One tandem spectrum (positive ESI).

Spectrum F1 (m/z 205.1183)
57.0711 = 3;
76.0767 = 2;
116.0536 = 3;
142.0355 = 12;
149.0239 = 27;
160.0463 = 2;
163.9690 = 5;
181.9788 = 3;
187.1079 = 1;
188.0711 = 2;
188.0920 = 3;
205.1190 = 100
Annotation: Small ions: 76.0767 C3H10NO+. RT 11.0 min.

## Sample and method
Source: Avena barbata
Acquired on: Q Exactive
Preparation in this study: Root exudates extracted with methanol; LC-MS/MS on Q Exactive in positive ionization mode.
This injection: method: positive mode, MS/MS, Q Exactive; extract: methanol; time: 6 weeks; material: root exudate; setting: hydroponic culture
Study: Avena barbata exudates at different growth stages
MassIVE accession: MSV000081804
